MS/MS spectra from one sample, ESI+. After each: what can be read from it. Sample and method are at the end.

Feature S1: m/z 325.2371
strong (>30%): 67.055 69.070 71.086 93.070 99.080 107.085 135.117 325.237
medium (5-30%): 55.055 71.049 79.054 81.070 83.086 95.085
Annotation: Best ion formula, uncertain: C19H33O4+. Retention time: 7.8 min.
Peak formulas, by exact mass: m/z 55.055 C4H7+; m/z 67.055 C5H7+; m/z 69.070 C5H9+; m/z 71.049 C4H7O+; m/z 71.086 C5H11+; m/z 79.054 C6H7+; m/z 81.070 C6H9+; m/z 83.086 C6H11+; m/z 93.070 C7H9+; m/z 95.085 C7H11+; m/z 99.080 C6H11O+; m/z 107.085 C8H11+; m/z 135.117 C10H15+; m/z 325.237 C19H33O4+ precursor

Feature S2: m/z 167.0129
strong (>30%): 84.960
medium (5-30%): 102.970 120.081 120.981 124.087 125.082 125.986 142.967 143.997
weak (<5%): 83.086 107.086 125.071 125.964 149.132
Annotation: Probably not a sample metabolite as such: calcium adduct ion, CaC5H7N2O2+. Retention time: 7.8 min.

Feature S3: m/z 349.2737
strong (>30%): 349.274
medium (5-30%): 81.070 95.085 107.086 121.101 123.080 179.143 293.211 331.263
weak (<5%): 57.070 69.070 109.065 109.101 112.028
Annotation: Ion C22H37O3+, likely [M+H]+ of C22H36O3; structure open. This scan alone may not settle the call. Retention time: 7.8 min.
Chance of each structure for C22H36O3 [M+H]+: 12,15-Epoxy-13,14-dimethyleicosa-10,12,14-trienoic acid, CCCCCc1oc(C=CCCCCCCCCC(=O)O)c(C)c1C: 45%; 10-(4-octylfuran-3-yl)dec-8-enoic acid, CCCCCCCCc1cocc1CC=CCCCCCCC(=O)O: 4%; not listed: 51%
Peak formulas, by exact mass: m/z 57.070 C4H9+; m/z 69.070 C5H9+; m/z 81.070 C6H9+; m/z 95.085 C7H11+; m/z 107.086 C8H11+; m/z 109.065 C7H9O+; m/z 109.101 C8H13+; m/z 121.101 C9H13+; m/z 123.080 C8H11O+; m/z 179.143 C12H19O+; m/z 293.211 C18H29O3+; m/z 331.263 C22H35O2+; m/z 349.274 C22H37O3+ precursor

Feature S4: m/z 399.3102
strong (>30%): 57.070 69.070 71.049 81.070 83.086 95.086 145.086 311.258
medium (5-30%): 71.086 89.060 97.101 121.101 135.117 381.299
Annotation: Ion C23H43O5+, likely [M+H]+ of C23H42O5; structure open. Class: Glycerolipids. Retention time: 7.8 min.
Peak formulas, by exact mass: m/z 57.070 C4H9+; m/z 69.070 C5H9+; m/z 71.049 C4H7O+; m/z 71.086 C5H11+; m/z 81.070 C6H9+; m/z 83.086 C6H11+; m/z 95.086 C7H11+; m/z 97.101 C7H13+; m/z 121.101 C9H13+; m/z 135.117 C10H15+; m/z 145.086 C7H13O3+; m/z 311.258 C19H35O3+; m/z 381.299 C23H41O4+

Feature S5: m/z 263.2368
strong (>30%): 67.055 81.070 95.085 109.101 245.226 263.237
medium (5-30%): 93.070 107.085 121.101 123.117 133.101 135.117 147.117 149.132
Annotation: The ion is C18H31O+. Retention time: 7.8 min.
Peak formulas, by exact mass: m/z 67.055 C5H7+; m/z 81.070 C6H9+; m/z 93.070 C7H9+; m/z 95.085 C7H11+; m/z 107.085 C8H11+; m/z 109.101 C8H13+; m/z 121.101 C9H13+; m/z 123.117 C9H15+; m/z 133.101 C10H13+; m/z 135.117 C10H15+; m/z 147.117 C11H15+; m/z 149.132 C11H17+; m/z 245.226 C18H29+; m/z 263.237 C18H31O+ precursor

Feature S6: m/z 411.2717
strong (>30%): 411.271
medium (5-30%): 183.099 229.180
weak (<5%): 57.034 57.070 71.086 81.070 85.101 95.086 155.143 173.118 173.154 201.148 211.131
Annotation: Best ion formula, uncertain: C21H40NaO6+. Retention time: 7.8 min.
Peak formulas, by exact mass: m/z 57.034 C3H5O+; m/z 57.070 C4H9+; m/z 71.086 C5H11+; m/z 81.070 C6H9+; m/z 85.101 C6H13+; m/z 95.086 C7H11+; m/z 155.143 C10H19O+; m/z 173.118 C9H17O3+; m/z 173.154 C10H21O2+; m/z 183.099 C8H16NaO3+; m/z 201.148 C11H21O3+; m/z 211.131 C10H20NaO3+; m/z 229.180 C13H25O3+; m/z 411.271 C21H40NaO6+ precursor

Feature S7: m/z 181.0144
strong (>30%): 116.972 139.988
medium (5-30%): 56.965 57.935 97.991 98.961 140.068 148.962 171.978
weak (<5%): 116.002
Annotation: Reads as inorganic or metal-containing ion. Retention time: 7.8 min.

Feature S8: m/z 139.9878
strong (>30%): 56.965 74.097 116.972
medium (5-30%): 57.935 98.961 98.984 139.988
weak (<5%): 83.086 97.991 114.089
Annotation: Reads as inorganic or metal-containing ion. Retention time: 7.8 min.

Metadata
Source given for the study: food fermentation metagenome
Mass spectrometer: Q Exactive
Preparation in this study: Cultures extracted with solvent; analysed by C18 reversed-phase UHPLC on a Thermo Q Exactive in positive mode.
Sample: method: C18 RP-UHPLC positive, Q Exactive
Project: cheese cultures - Jan 2018
Tags: cheese, bacteria, fungi, untargeted
